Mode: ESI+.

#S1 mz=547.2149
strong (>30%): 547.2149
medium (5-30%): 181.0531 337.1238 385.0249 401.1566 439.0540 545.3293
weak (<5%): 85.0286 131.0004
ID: Ion formula probably C26H36NaO11+. Eluted at 4.5 min.

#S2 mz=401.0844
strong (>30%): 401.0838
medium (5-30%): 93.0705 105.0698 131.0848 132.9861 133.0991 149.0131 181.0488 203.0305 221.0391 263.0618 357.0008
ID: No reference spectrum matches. No confident formula. Low-mass fragments fit 105.0698 C8H9+, 93.0705 C7H9+. Eluted at 4.6 min.

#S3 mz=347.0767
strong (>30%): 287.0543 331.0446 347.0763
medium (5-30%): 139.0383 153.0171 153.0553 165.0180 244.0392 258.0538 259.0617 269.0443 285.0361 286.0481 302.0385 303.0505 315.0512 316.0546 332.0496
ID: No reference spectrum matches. No confident formula. Losses from the precursor: CH4O to 315.0512. Low-mass fragments fit 153.0553 C8H9O3+. Eluted at 5.2 min.

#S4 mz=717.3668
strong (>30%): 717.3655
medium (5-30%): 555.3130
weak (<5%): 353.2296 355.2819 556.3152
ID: Ion formula probably C33H58NaO15+. This scan alone may not settle the call. Eluted at 5.7 min.

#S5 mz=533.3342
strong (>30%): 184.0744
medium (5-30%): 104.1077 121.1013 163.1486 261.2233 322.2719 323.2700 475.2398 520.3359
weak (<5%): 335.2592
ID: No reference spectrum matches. No confident formula. Low-mass fragments fit 163.1486 C12H19+, 121.1013 C9H13+, 104.1077 C5H14NO+. Eluted at 6.0 min.

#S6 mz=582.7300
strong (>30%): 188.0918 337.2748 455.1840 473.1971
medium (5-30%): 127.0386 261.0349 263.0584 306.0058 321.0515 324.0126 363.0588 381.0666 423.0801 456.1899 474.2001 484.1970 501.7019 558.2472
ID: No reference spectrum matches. No confident formula. Eluted at 6.4 min.

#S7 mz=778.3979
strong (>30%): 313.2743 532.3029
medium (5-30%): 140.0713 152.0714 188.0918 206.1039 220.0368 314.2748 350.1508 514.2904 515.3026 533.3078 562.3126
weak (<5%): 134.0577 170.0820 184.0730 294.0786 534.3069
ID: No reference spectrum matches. No confident formula. Low-mass fragments fit 152.0714 C8H10NO2+, 140.0713 C7H10NO2+. Eluted at 6.8 min.

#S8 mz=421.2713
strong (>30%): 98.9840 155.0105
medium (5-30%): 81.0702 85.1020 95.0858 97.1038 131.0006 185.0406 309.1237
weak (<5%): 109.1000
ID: C21H42O6P+; most likely C21H41O6P as [M+H]+. No structure assigned. (p = 0.74). Eluted at 8.3 min.
Peak formulas, by exact mass: m/z 81.0702 C6H9+; m/z 85.1020 C6H13+; m/z 95.0858 C7H11+; m/z 98.9840 H4O4P+; m/z 155.0105 C3H8O5P+

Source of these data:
Source given for the study: food metagenome
Mass spectrometer: maXis
Preparation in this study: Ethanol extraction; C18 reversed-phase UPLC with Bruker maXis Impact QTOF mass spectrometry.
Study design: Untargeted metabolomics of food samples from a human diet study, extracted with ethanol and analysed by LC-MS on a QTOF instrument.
Sample: method: C18 RP-UPLC, Bruker maXis Impact QTOF; extract: ethanol; material: food
Study: ONR - Human Diet - QTOF
